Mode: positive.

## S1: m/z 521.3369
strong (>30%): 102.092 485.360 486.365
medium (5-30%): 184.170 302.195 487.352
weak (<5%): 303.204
Neutral losses: HCl to 485.360. By mass alone: 102.092 C5H12NO+. Retention time: 2.0 min.

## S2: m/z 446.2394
strong (>30%): 102.091 [C5H12NO+] 123.118 [C9H15+] 446.240 [precursor]
medium (5-30%): 84.079 124.118 128.108 [C7H14NO+] 145.049 [C6H9O4+] 184.168
weak (<5%): 95.085 [C7H11+]
Ion formula probably C21H36NO9+. Retention time: 3.4 min.
Candidates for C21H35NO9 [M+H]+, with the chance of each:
- CC1(C)CC(OC(=O)CCC(=O)OCCOC(=O)CCC(=O)O)CC(C)(C)N1CCO (in silico) (21%)
- other (79%)

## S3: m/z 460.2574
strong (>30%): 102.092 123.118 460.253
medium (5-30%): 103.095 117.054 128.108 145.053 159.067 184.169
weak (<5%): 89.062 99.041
By mass alone: 117.054 C5H9O3+, 102.092 C5H12NO+. Retention time: 3.8 min.

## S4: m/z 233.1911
strong (>30%): 217.159 [C15H21O+ (CH4 lost)] 233.191 [precursor]
medium (5-30%): 133.065 [C9H9O+] 159.120 161.098 189.128 [C13H17O+ (C3H8 lost)] 201.127 203.145 218.163
weak (<5%): 105.068 119.086 [C9H11+] 133.099 187.120 188.118 202.136
Ion formula probably C16H25O+. This spectrum alone may not be enough to confirm it. Retention time: 6.5 min.

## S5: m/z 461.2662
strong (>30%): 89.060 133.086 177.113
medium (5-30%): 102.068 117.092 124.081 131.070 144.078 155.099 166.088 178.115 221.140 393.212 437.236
By mass alone: 117.092 C6H13O2+, 89.060 C4H9O2+. Often a marker: 89.060 (polyethylene glycol unit); isomers are possible. Retention time: 4.3 min.

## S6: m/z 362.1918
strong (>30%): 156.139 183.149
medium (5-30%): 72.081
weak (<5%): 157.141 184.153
By mass alone: 156.139 C9H18NO+, 72.081 C4H10N+. Ranked ion formulas (unconfirmed): C15H28N3O7+, score 0.17. Retention time: 4.1 min.

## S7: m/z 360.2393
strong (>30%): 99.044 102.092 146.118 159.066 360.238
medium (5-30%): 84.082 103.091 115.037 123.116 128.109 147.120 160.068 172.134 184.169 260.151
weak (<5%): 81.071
Ranked ion formulas (unconfirmed): C18H34NO6+, score 0.51. Assuming C18H34NO6+: fragments: 184.169 C11H22NO+, 172.134 C9H18NO2+, 159.066 C7H11O4+, 146.118 C7H16NO2+, 123.116 C9H15+, 102.092 C5H12NO+, 99.044 C5H7O2+, 84.082 C5H10N+. Retention time: 3.2 min.

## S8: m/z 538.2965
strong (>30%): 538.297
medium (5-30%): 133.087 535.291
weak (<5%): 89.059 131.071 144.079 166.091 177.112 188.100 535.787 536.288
By mass alone: 133.087 C6H13O3+, 131.071 C6H11O3+, 89.059 C4H9O2+. Often a marker: 133.087 (polyethylene glycol unit), 89.059 (polyethylene glycol unit); isomers are possible. Retention time: 4.4 min.

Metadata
Source given for the study: food metagenome
Mass spectrometer: maXis
Sample: material: beverage; method: C18 reverse phase, positive ESI, maXis Impact HD; extract: ethanol-water
Data set: GFOP - Food - Plate1-26;28
Keywords: Food, Global FoodOmics, GFOP, Beverage
MassIVE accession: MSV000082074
